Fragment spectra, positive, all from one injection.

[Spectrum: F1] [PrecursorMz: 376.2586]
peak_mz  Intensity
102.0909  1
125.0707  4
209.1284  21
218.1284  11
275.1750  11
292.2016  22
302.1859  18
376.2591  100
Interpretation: [M+H]+ of C21H33N3O3; best candidate, uncertain: CC(C)(C)C(=O)Nc1cc(NC(=O)C(C)(C)C)cc(NC(=O)C(C)(C)C)c1. Likely class: Benzene and substituted derivatives. Observed at 10.0 min.
Assigned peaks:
- m/z 376.2591 precursor
- m/z 302.1859 C17H24N3O2+ (C4H10O lost)
- m/z 292.2016 C16H26N3O2+ (C5H8O lost)
- m/z 275.1750 C16H23N2O2+
- m/z 218.1284 C12H16N3O+
- m/z 209.1284 C11H17N2O2+
- m/z 125.0707 C6H9N2O+
- m/z 102.0909 C5H12NO+
Ranked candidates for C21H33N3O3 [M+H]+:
- 68% CC(C)(C)C(=O)Nc1cc(NC(=O)C(C)(C)C)cc(NC(=O)C(C)(C)C)c1
- 32% something else

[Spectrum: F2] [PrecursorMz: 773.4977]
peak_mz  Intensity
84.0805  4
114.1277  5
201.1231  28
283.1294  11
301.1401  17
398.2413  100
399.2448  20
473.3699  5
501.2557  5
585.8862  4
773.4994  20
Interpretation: Tentative composition C42H66N6NaO6+. Another ion of the same compound would help confirm this. Observed at 10.1 min.
Assigned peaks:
- m/z 773.4994 precursor
- m/z 201.1231 C9H17N2O3+
- m/z 114.1277 C7H16N+
- m/z 84.0805 C5H10N+

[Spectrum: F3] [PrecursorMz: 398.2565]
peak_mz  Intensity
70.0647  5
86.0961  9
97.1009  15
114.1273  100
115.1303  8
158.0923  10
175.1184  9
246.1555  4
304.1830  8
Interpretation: Low-mass fragments fit 114.1273 C7H16N+, 97.1009 C7H13+, 86.0961 C5H12N+. Observed at 10.0 min.

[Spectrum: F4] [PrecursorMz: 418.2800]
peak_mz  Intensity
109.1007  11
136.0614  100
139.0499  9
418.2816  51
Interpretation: Low-mass fragments fit 139.0499 C6H7N2O2+, 109.1007 C8H13+. Observed at 9.9 min.

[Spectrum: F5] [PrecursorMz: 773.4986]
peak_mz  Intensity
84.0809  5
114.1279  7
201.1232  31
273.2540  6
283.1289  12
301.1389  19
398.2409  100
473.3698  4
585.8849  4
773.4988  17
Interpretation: Low-mass fragments fit 114.1279 C7H16N+, 84.0809 C5H10N+. Observed at 10.1 min.

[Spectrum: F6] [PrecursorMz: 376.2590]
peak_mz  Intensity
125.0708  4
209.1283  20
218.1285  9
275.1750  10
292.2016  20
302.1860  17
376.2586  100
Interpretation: [M+H]+ of C21H33N3O3; best candidate, uncertain: CC(C)(C)C(=O)Nc1cc(NC(=O)C(C)(C)C)cc(NC(=O)C(C)(C)C)c1. Observed at 10.0 min.
Assigned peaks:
- m/z 376.2586 precursor
- m/z 302.1860 C17H24N3O2+ (C4H10O lost)
- m/z 292.2016 C16H26N3O2+ (C5H8O lost)
- m/z 275.1750 C16H23N2O2+
- m/z 218.1285 C12H16N3O+
- m/z 209.1283 C11H17N2O2+
- m/z 125.0708 C6H9N2O+
Ranked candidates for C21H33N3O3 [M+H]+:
- 68% CC(C)(C)C(=O)Nc1cc(NC(=O)C(C)(C)C)cc(NC(=O)C(C)(C)C)c1
- 32% something else

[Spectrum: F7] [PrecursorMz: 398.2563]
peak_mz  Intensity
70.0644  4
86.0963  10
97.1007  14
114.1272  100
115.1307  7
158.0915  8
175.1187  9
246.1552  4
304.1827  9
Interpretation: Low-mass fragments fit 158.0915 C6H12N3O2+, 114.1272 C7H16N+, 97.1007 C7H13+, 86.0963 C5H12N+. Observed at 10.0 min.

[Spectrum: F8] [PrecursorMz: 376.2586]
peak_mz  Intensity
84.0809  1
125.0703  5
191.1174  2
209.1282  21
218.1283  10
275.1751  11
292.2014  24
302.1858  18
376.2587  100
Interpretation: [M+H]+ of C21H33N3O3; best candidate, uncertain: CC(C)(C)C(=O)Nc1cc(NC(=O)C(C)(C)C)cc(NC(=O)C(C)(C)C)c1. Observed at 10.0 min.
Assigned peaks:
- m/z 376.2587 precursor
- m/z 302.1858 C17H24N3O2+ (C4H10O lost)
- m/z 292.2014 C16H26N3O2+ (C5H8O lost)
- m/z 275.1751 C16H23N2O2+
- m/z 218.1283 C12H16N3O+
- m/z 209.1282 C11H17N2O2+
- m/z 191.1174 C11H15N2O+
- m/z 125.0703 C6H9N2O+
- m/z 84.0809 C5H10N+
Ranked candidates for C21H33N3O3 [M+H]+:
- 69% CC(C)(C)C(=O)Nc1cc(NC(=O)C(C)(C)C)cc(NC(=O)C(C)(C)C)c1
- 31% something else

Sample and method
Organism: Pleionea
Acquired on: impact II
Sample metadata: medium: agar; extract: Wet; strain: Cn-H1-48
Data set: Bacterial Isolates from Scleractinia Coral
